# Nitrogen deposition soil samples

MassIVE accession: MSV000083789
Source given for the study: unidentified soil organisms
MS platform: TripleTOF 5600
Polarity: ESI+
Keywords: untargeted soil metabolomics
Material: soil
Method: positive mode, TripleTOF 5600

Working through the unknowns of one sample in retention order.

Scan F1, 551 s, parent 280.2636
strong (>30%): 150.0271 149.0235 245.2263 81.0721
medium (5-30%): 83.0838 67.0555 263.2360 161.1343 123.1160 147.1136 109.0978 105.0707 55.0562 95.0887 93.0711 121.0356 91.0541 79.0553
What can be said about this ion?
Ion formula C18H34NO+; adduct and structure open. This scan alone may not settle the call. Some main peaks are unassigned, so the spectrum may be mixed.

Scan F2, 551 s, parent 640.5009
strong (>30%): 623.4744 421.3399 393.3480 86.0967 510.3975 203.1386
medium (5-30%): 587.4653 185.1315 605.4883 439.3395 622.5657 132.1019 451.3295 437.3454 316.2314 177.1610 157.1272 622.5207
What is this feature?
Mass differences fit NH3 to 623.4744. Low-mass fragments fit 86.0967 C5H12N+. Formula candidates: C39H66N3O4+ (88% of fragment height).

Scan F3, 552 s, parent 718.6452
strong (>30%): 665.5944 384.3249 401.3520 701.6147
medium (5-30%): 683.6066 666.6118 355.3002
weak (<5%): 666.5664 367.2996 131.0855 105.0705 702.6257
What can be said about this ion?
Ion C44H84N3O4+, likely [M+NH4]+ of C44H80N2O4; structure open.
Structure candidates for C44H80N2O4 [M+NH4]+, most likely first: 0.30 CCCCCCC(O)CCCCCCCCCCC(=O)NCc1cccc(CNC(=O)CCCCCCCCCCC(O)CCCCCC)c1; 0.08 CCCCCCC(O)CCCCCCCCCCC(=O)NCc1ccc(CNC(=O)CCCCCCCCCCC(O)CCCCCC)cc1; 0.62 none of these
Peak assignments: 355.3002 C25H39O+; 401.3520 C26H45N2O+; 665.5944 C44H77N2O2+ (2 H2O + NH3 lost); 666.6118 C40H80N3O4+ (C4H4 lost); 683.6066 C44H79N2O3+ (H2O + NH3 lost); 701.6147 C44H81N2O4+ (NH3 lost)

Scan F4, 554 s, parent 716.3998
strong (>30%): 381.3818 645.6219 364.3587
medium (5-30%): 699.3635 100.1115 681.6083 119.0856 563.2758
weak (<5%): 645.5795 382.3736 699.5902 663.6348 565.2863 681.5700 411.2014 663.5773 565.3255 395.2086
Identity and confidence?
Low-mass fragments fit 119.0856 C9H11+, 100.1115 C6H14N+.

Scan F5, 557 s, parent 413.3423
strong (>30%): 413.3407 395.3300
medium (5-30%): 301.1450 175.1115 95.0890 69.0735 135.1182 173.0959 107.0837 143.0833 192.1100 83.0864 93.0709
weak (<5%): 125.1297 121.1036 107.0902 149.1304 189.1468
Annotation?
Ion C28H45O2+, likely [M+H]+ of C28H44O2; structure open.
Structure candidates for C28H44O2 [M+H]+, most likely first: 0.38 1alpha-hydroxyvitamin D2, C=C1C(=CC=C2CCCC3(C)C2CCC3C(C)C=CC(C)C(C)C)CC(O)CC1O; 0.13 zymosterol intermediate 1b, CC(C)=CCCC(C)C1CCC2C3=C(CCC21C)C1(C)CCC(O)C(C=O)C1CC3; 0.10 25-hydroxyvitamin D2, C=C1CCC(O)CC1=CC=C1CCCC2(C)C1CCC2C(C)C=CC(C)C(C)(C)O; 0.39 none of these
Peak assignments: 83.0864 C6H11+; 93.0709 C7H9+; 107.0837 C8H11+; 135.1182 C10H15+; 173.0959 C12H13O+; 175.1115 C12H15O+; 395.3300 C28H43O+ (H2O lost); 413.3407 C28H45O2+ precursor

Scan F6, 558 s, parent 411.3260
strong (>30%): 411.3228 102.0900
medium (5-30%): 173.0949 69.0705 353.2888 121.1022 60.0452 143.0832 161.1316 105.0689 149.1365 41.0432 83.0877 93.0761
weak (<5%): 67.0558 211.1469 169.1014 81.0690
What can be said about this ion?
Tentative composition C28H43O2+. This spectrum alone may not be enough to confirm it.

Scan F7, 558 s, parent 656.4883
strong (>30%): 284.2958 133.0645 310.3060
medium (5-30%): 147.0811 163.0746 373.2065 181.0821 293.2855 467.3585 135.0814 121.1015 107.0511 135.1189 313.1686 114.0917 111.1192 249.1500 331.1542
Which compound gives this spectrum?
Low-mass fragments fit 121.1015 C9H13+.

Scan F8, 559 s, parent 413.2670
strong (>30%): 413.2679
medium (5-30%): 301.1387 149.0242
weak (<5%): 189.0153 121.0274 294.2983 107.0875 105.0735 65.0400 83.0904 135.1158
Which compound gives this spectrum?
[M+Na]+ of C24H38O4; best candidate, uncertain: Bis(2-ethylhexyl) terephthalate, CCCCC(CC)COC(=O)c1ccc(C(=O)OCC(CC)CCCC)cc1. Class: Benzene and substituted derivatives.
Structure candidates for C24H38O4 [M+Na]+, most likely first: 0.57 Bis(2-ethylhexyl) terephthalate, CCCCC(CC)COC(=O)c1ccc(C(=O)OCC(CC)CCCC)cc1; 0.08 Dioctyl Phthalate, CCCCCCCCOC(=O)c1ccccc1C(=O)OCCCCCCCC; 0.05 bis(2-ethylhexyl) benzene-1,3-dicarboxylate, CCCCC(CC)COC(=O)c1cccc(C(=O)OCC(CC)CCCC)c1; 0.04 Diisooctyl phthalate, CC(C)CCCCCOC(=O)c1ccccc1C(=O)OCCCCCC(C)C; 0.26 none of these
Peak assignments: 65.0400 C5H5+; 149.0242 C8H5O3+; 189.0153 C8H6NaO4+; 301.1387 C16H22NaO4+; 413.2679 C24H38NaO4+ precursor
